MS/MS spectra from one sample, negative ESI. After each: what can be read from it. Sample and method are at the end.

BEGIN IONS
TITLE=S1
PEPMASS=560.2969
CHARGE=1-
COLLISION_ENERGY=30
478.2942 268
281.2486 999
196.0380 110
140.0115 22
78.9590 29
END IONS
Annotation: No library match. Formula candidates: C27H47NO9P- (score 0.35, explains 95%). Retention time: 9.9 min.

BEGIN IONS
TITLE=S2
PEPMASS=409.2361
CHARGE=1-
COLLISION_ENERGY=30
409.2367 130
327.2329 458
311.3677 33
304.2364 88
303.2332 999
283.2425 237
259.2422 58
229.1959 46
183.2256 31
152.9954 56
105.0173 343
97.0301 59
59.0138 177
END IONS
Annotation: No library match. No formula scored well. By mass alone: 97.0301 C5H5O2-, 59.0138 C2H3O2-. Retention time: 11.0 min.

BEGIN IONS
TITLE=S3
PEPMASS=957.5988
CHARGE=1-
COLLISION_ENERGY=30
478.2940 549
281.2486 999 C18H33O2-
196.0381 57 C5H11NO5P-
78.9590 23
END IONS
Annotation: Tentative composition C46H91N2O14P2-. Likely class: Glycerophospholipids. (p = 0.83). Retention time: 9.7 min.

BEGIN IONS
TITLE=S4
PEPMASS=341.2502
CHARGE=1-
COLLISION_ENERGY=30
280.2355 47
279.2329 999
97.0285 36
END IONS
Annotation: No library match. Formula candidates: C23H33O2- (score 0.80, explains 87%). Top candidate: [M-H]- of C23H34O2. Retention time: 11.0 min.

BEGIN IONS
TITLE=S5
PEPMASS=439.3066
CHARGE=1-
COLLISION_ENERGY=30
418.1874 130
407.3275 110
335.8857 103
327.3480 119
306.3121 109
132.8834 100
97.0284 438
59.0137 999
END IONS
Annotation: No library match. Formula candidates: C25H43O6- (score 0.72, explains 45%). Top candidate: [M-H]- of C25H44O6. Under C25H43O6-: fragments: 97.0284 C5H5O2-, 59.0137 C2H3O2-. Retention time: 10.6 min.

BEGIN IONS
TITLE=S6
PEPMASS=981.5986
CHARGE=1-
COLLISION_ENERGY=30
625.0419 31
502.2942 643
502.2253 51
479.2952 53
478.2936 580
424.8464 32
305.2491 880 C20H33O2-
283.2560 35
282.2524 113
281.2485 999 C18H33O2-
214.0494 60 C5H13NO6P-
196.0385 138 C5H11NO5P-
140.0128 40 C2H7NO4P-
97.0328 49
97.0265 53
78.9591 55 O3P-
END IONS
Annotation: Tentative composition C48H91N2O14P2-. Another ion of the same compound would help confirm this. (p = 0.86). Retention time: 9.7 min.

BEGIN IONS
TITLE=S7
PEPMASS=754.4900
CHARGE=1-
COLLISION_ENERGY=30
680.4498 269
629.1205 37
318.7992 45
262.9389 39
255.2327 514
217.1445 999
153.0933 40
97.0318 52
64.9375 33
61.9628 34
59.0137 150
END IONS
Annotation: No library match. Formula candidates: C44H68NO9- (score 0.45, explains 70%). By mass alone: 59.0137 C2H3O2-. Retention time: 10.4 min.

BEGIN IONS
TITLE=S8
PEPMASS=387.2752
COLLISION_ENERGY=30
361.6927 45
284.9471 43
207.8406 34
165.0156 33
141.0170 506
97.0293 51 C5H5O2-
88.9112 33
64.9554 37
59.0137 999 C2H3O2-
END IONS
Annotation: Tentative composition C21H39O6-. (p = 0.72). Retention time: 9.9 min.

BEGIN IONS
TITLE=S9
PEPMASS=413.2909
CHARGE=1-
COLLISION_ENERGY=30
184.0734 59
173.8661 67
160.8514 59
110.9908 63
97.0306 101 C5H5O2-
79.0081 55
64.9109 56
59.0137 999 C2H3O2-
END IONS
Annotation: Tentative composition C23H41O6-. (p = 0.72). Retention time: 10.3 min.

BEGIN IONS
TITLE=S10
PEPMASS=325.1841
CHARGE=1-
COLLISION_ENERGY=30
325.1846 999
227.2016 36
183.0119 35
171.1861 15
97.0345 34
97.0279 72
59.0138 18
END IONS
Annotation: Tentative composition C18H29O3S-. This spectrum alone may not be enough to confirm it. Retention time: 10.5 min.

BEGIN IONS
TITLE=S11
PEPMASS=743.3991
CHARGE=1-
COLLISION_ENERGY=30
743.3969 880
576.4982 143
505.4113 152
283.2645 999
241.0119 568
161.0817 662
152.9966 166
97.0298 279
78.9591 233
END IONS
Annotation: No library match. Formula candidates: C34H64O15P- (score 0.77, explains 92%). Top candidate: [M-H]- of C34H65O15P. Under C34H64O15P-: fragment formulas: 505.4113 C28H57O7-, 283.2645 C18H35O2-, 241.0119 C6H10O8P-, 161.0817 C7H13O4-, 152.9966 C3H6O5P-, 97.0298 C5H5O2-, 78.9591 O3P-. Retention time: 9.7 min.

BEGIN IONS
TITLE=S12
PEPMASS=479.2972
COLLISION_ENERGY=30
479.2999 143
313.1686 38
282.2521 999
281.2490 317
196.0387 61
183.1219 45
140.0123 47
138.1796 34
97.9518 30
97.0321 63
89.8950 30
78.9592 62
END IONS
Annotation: The ion is C23H45NO7P-. What was isolated is the M+1 isotope of that ion. Retention time: 10.4 min.

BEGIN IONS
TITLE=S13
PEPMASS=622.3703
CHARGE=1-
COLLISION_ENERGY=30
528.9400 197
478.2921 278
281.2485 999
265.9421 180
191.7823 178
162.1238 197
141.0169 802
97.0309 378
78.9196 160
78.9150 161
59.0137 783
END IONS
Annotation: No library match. No formula scored well. By mass alone: 162.1238 C6H16N3O2-, 59.0137 C2H3O2-. Retention time: 9.8 min.

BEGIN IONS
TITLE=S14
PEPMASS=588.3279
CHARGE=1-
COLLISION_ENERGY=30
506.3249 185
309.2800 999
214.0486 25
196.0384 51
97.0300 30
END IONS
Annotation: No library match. Formula candidates: C29H51NO9P- (score 0.32, explains 81%). Retention time: 10.6 min.

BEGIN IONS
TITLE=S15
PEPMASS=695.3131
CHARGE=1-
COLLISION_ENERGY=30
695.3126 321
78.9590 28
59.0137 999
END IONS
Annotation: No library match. Formula candidates: C42H48O7P- (score 0.31, explains 80%). By mass alone: 59.0137 C2H3O2-. Retention time: 10.3 min.

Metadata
Species: Mus musculus
MS platform: Thermo Q Exactive Plus Orbitrap
Run details: material: Neuro2A cells; time: 48 hours after transfection; strain: N2A Piezo1 knockout cell line; method: negative ionization, reversed phase lipidomics; chromatography: Reversed phase; Agilent InfinityLab Poroshell 120 EC-C18 (100 x 3mm,2.7um)
Data set: Analysis of lipid profiles of N2A-Pz1-KO cells expressing tdTOMATO-vector (mock), TMEM120A, or TMEM120B
